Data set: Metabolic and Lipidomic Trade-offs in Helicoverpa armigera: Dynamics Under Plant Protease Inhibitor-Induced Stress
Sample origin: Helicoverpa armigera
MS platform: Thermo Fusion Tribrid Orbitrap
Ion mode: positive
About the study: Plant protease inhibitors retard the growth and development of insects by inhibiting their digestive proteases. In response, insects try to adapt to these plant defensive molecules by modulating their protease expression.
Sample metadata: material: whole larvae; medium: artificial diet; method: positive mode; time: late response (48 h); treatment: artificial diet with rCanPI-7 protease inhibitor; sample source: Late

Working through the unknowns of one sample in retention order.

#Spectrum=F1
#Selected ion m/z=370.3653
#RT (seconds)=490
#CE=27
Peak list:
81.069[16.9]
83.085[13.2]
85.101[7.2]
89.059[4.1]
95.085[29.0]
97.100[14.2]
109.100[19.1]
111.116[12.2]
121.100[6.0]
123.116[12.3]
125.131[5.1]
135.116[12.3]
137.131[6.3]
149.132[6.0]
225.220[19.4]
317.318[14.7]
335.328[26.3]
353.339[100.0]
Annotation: Best ion formula, uncertain: C23H48NO2+. Another ion of the same compound would help confirm this.
Assigned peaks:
  353.339: C23H45O2+ (loss of NH3)
  335.328: C23H43O+ (loss of H2O + NH3)
  317.318: C23H41+ (loss of 2 H2O + NH3)
  225.220: C15H29O+ (loss of C8H19NO)
  149.132: C11H17+
  137.131: C10H17+
  135.116: C10H15+
  125.131: C9H17+
  123.116: C9H15+
  121.100: C9H13+
  111.116: C8H15+
  109.100: C8H13+
  97.100: C7H13+
  95.085: C7H11+
  85.101: C6H13+
  83.085: C6H11+
  81.069: C6H9+

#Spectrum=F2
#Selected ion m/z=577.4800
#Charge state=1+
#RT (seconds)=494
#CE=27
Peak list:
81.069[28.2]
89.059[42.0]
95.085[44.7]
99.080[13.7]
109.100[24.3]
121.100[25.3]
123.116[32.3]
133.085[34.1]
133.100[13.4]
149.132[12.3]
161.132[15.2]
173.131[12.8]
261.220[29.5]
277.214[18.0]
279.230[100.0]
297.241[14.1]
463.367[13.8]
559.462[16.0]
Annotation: Best ion formula, uncertain: C36H65O5+.
Assigned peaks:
  297.241: C18H33O3+
  279.230: C18H31O2+
  277.214: C18H29O2+
  261.220: C18H29O+
  173.131: C13H17+
  161.132: C12H17+
  149.132: C11H17+
  133.100: C10H13+
  123.116: C9H15+
  121.100: C9H13+
  109.100: C8H13+
  99.080: C6H11O+
  95.085: C7H11+
  81.069: C6H9+

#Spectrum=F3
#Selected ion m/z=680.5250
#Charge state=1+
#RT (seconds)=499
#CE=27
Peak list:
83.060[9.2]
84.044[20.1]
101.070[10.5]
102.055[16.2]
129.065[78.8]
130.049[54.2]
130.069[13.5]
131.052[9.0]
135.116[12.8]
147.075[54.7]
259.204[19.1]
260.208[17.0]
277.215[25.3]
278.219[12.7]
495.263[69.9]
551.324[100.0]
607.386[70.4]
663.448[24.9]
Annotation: Best ion formula, uncertain: C36H75NO8P+. The call may need more than this one scan. Some main peaks are unassigned, so the spectrum may be mixed.

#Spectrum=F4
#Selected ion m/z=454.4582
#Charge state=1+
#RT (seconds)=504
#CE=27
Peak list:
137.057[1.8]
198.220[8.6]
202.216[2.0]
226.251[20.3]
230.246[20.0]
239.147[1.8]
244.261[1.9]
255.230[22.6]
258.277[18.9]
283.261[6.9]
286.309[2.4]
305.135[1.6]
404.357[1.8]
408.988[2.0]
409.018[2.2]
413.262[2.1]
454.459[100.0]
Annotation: Best ion formula, uncertain: C29H60NO2+. The spectrum may be mixed.
Assigned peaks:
  454.459: C29H60NO2+ (precursor)
  286.309: C18H40NO+ (loss of C11H20O)
  283.261: C18H35O2+ (loss of C11H25N)
  258.277: C16H36NO+ (loss of C13H24O)
  255.230: C16H31O2+ (loss of C13H29N)
  244.261: C15H34NO+
  230.246: C14H32NO+
  226.251: C15H32N+
  202.216: C12H28NO+
  198.220: C13H28N+

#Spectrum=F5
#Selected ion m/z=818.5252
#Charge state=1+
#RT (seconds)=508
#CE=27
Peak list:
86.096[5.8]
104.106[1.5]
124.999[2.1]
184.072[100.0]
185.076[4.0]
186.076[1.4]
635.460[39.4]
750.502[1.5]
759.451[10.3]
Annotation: Likely the lipid PC 38:8;O (C46H76NO9P, [M+H]+). A better scan would help confirm this. The spectrum may be mixed.
Assigned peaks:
  759.451: C43H68O9P+ (loss of C3H9N)
  184.072: C5H15NO4P+
  86.096: C5H12N+

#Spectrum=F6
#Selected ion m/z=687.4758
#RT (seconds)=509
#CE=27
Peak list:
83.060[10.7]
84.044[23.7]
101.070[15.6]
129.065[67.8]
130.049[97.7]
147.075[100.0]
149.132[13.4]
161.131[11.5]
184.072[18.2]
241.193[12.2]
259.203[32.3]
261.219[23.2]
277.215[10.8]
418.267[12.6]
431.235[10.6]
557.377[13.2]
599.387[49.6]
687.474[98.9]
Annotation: By mass alone: 101.070 C4H9N2O+. Formula: undetermined. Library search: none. The spectrum may be mixed.

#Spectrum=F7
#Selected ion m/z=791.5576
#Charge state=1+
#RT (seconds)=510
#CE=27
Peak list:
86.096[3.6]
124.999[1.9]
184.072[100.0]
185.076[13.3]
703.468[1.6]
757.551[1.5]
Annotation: Best ion formula, uncertain: C42H81NO10P+. Likely class: Glycerophospholipids. The selected precursor is its M+1 isotope peak.

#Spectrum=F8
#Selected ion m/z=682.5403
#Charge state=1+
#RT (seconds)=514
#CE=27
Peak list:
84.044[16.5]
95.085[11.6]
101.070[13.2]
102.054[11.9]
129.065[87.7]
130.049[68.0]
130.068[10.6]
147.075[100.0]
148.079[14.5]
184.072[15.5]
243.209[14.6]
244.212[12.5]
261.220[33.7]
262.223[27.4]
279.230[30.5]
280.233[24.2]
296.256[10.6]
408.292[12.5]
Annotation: By mass alone: 102.054 C4H8NO2+, 101.070 C4H9N2O+. Formula: undetermined. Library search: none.

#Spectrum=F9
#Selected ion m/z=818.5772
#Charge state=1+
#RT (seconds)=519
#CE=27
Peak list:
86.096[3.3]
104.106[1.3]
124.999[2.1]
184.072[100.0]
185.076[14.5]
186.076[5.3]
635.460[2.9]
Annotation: Best ion formula, uncertain: C44H83NO10P+. The selected precursor is its M+2 isotope peak.

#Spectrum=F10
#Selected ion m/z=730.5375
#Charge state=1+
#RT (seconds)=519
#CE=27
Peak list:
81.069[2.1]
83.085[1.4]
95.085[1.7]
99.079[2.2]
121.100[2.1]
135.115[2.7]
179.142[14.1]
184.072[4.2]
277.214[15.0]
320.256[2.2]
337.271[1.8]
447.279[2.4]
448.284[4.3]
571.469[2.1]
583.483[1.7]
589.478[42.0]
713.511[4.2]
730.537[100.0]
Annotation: C41H74N2NaO7+; most likely C41H74N2O7 as [M+Na]+. No structure assigned. The selected precursor is its M+1 isotope peak.

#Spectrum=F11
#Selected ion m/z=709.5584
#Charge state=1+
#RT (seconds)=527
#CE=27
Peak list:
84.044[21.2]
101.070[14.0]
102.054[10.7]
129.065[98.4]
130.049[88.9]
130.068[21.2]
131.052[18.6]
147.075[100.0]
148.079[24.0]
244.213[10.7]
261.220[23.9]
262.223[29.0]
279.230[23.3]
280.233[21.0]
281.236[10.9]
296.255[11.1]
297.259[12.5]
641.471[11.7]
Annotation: By mass alone: 102.054 C4H8NO2+, 101.070 C4H9N2O+. Formula: undetermined. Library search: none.

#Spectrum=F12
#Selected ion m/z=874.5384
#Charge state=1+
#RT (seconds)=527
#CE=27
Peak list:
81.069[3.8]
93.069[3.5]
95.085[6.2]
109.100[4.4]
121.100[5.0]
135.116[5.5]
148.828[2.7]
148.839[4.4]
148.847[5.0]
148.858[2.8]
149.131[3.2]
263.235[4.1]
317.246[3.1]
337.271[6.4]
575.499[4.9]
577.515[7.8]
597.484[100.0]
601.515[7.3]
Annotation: Tentatively the lipid PI 36:5 (C45H77O13P, [M+NH4]+).
Assigned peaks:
  601.515: C39H69O4+
  577.515: C37H69O4+
  575.499: C37H67O4+
  337.271: C21H37O3+
  263.235: C18H31O+
  135.116: C10H15+
  121.100: C9H13+
  109.100: C8H13+
  95.085: C7H11+

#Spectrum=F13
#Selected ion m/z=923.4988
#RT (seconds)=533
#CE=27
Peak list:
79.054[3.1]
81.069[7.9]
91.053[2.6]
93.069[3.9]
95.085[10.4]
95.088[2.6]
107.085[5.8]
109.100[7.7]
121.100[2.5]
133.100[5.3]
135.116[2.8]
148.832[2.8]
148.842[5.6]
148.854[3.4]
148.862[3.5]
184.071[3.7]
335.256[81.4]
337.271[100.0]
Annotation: C45H81O15P2+; most likely C45H80O15P2 as [M+H]+. No structure assigned. Likely class: Glycerophospholipids.
Structure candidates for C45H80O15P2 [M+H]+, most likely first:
  CCC=CC=CC=CCCCCCCCCCC(=O)OCC(O)COP(=O)(O)OCC(O)COP(=O)(O)OCC(O)COC(=O)CCCCCCCCC=CC=CCCCCC 0.30
  not listed 0.70
Assigned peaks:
  337.271: C21H37O3+
  335.256: C21H35O3+
  133.100: C10H13+
  109.100: C8H13+
  107.085: C8H11+
  95.085: C7H11+
  81.069: C6H9+

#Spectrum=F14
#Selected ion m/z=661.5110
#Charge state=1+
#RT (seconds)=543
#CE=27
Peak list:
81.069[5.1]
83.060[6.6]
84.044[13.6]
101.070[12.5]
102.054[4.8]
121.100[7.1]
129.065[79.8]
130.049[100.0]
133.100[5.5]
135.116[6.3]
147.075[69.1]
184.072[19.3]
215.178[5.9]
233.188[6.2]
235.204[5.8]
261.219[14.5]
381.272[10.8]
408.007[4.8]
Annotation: C39H69N2O6+; most likely C39H68N2O6 as [M+H]+. No structure assigned.
Structure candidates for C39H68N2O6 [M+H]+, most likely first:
  CCCCCC=CCC=CCCCCCCCC(=O)OC(C=CCCCCCC)CCCCCCC(=O)NC(CCC(N)=O)C(=O)O (in silico) 0.09
  CCCCCC=CCC=CC(CCCCCCC(=O)NC(CCC(N)=O)C(=O)O)OC(=O)CCCCCCCC=CCCCCCC (in silico) 0.06
  not listed 0.85
Assigned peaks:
  381.272: C21H37N2O4+
  261.219: C18H29O+
  235.204: C16H27O+
  233.188: C16H25O+
  215.178: C16H23+
  147.075: C5H11N2O3+
  135.116: C10H15+
  133.100: C10H13+
  130.049: C5H8NO3+
  129.065: C5H9N2O2+
  121.100: C9H13+
  102.054: C4H8NO2+
  101.070: C4H9N2O+
  84.044: C4H6NO+
  83.060: C4H7N2+
  81.069: C6H9+

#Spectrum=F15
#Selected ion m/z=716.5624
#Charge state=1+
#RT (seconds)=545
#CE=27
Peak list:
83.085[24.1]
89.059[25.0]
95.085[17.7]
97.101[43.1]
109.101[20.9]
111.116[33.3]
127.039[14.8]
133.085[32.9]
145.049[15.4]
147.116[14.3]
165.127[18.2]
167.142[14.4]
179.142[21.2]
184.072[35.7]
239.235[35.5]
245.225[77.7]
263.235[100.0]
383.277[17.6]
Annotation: By mass alone: 147.116 C11H15+, 111.116 C8H15+, 109.101 C8H13+, 97.101 C7H13+, 95.085 C7H11+, 89.059 C4H9O2+, 83.085 C6H11+. Possible markers: 89.059 (polyethylene glycol unit). Formula candidates: C40H78NO9+ (score 0.11, explains 100%). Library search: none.
